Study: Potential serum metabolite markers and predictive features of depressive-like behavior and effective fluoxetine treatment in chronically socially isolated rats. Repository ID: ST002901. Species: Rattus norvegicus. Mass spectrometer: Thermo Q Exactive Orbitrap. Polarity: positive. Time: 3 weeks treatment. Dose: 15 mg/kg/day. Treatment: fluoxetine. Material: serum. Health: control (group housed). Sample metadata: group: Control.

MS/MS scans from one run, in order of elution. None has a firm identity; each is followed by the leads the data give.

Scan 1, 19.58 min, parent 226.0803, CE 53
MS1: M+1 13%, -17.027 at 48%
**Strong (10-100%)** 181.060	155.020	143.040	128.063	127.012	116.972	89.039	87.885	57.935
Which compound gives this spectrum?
The ion is C12H15ClNO+. The selected precursor is its M+2 isotope peak.

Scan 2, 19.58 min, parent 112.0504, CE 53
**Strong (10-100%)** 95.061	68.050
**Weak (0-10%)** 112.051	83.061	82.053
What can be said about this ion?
The ion is C4H6N3O+. Some main peaks are unassigned, so the spectrum may be mixed. The spectrum may be mixed.

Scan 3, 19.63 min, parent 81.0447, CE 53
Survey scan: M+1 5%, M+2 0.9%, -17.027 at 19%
**Strong (10-100%)** 81.045 [precursor]	54.034 [C3H4N+ (HCN lost)]
**Weak (0-10%)** 62.067	53.998
Best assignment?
Ion C4H5N2+, likely [M+H]+ of C4H4N2; structure open. Confidence 0.88.
Ranked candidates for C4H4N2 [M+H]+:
- Pyrimidine, c1cncnc1: 29%
- Pyridazine, c1ccnnc1: 7%
- Pyrazine, c1cnccn1: 7%
- none of these: 57%

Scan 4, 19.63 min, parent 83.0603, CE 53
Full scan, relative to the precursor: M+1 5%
**Strong (10-100%)** 60.042	56.050 [C3H6N+ (HCN lost)]	53.726
What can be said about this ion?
Ion C4H7N2+, likely [M+H]+ of C4H6N2; structure open. This scan alone may not settle the call. Confidence 0.90.
Ranked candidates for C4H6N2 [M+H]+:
- Fomepizole, Cc1cn[nH]c1: 34%
- 4-methylimidazole, Cc1cnc[nH]1: 6%
- none of these: 60%

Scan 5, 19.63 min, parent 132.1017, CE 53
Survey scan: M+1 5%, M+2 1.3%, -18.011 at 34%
**Strong (10-100%)** 130.085	86.097 [C5H12N+ (CH2O2 lost)]	86.061 [C4H8NO+ (C2H6O lost)]	69.070 [C5H9+ (CH5NO2 lost)]
What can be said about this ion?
Ion C6H14NO2+, likely [M+H]+ of C6H13NO2; structure open. Class: Carboxylic acids and derivatives. Confidence 0.84.
Ranked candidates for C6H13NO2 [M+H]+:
- Norleucine, CCCCC(N)C(=O)O: 11%
- Leucine, CC(C)CC(N)C(=O)O: 4%
- Isoleucine, CCC(C)C(N)C(=O)O: 3%
- none of these: 82%

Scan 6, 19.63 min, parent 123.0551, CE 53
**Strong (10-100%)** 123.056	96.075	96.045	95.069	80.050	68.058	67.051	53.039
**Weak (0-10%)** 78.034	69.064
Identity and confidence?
The ion is C6H7N2O+. The spectrum may be mixed.

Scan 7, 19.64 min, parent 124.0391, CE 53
**Strong (10-100%)** 124.040 [precursor]	97.078	96.072	96.045 [C5H6NO+ (CO lost)]	81.053	80.050 [C5H6N+ (CO2 lost)]	77.092	66.076	53.039 [C4H5+ (C2HNO2 lost)]
Which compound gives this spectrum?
Ion C6H6NO2+, likely [M+H]+ of C6H5NO2; structure open. Class: Pyridines and derivatives. This scan alone may not settle the call. Confidence 0.86. The spectrum may be mixed.
Ranked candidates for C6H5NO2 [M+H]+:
- nicotinic acid, O=C(O)c1cccnc1: 44%
- Isonicotinic acid, O=C(O)c1ccncc1: 18%
- none of these: 38%

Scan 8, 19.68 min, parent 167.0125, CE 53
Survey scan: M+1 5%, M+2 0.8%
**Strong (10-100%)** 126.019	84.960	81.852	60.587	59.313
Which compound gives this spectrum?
Likely inorganic or metal-containing ion. This scan alone may not settle the call. Confidence 0.78.

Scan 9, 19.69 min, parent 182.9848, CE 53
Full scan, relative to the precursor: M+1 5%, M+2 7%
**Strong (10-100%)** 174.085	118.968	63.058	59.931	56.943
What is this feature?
Likely inorganic or metal-containing ion. Confidence 0.65.

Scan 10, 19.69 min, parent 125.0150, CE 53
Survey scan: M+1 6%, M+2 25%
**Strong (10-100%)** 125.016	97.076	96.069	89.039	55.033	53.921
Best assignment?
The ion is C7H6Cl+. This scan alone may not settle the call.

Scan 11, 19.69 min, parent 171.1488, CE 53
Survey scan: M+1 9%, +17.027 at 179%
**Strong (10-100%)** 171.150 [precursor]	150.826	91.949	89.071 [C3H9N2O+ (C6H10 lost)]	72.045 [C3H6NO+ (C6H13N lost)]	55.055 [C4H7+]
Best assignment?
Ion C9H19N2O+, likely [M+H]+ of C9H18N2O; structure open. Confidence 0.84.
Ranked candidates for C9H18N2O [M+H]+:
- 3-Cyclohexyl-1,1-dimethylurea, CN(C)C(=O)NC1CCCCC1: 28%
- 1-Cyclohexyl-3-ethylurea, CCNC(=O)NC1CCCCC1: 7%
- none of these: 65%

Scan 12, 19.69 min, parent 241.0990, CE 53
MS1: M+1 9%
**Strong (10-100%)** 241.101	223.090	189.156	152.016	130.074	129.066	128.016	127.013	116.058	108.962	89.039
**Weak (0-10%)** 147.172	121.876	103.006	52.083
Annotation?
Losses from the precursor: H2O to 223.090.

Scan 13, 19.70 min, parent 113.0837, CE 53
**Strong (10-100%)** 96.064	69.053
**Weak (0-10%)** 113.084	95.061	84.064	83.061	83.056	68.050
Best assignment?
Unassigned. The spectrum may be mixed.

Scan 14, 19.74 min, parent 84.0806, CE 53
**Strong (10-100%)** 84.081 [precursor]	56.050 [C3H6N+ (C2H4 lost)]
**Weak (0-10%)** 59.066
Annotation?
Ion C5H10N+, likely [M+H]+ of C5H9N; structure open. This scan alone may not settle the call. Confidence 0.71. The spectrum may be mixed.
Ranked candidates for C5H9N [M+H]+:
- Pentanenitrile, CCCCC#N: 35%
- 2-methyl-1-azabicyclo[1.1.1]pentane, CC1C2CN1C2: 13%
- 2-Methylbutyronitrile, CCC(C)C#N: 8%
- none of these: 44%

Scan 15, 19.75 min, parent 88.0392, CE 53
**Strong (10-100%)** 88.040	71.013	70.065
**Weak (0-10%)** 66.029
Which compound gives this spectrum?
The ion is C3H6NO2+. The spectrum may be mixed.
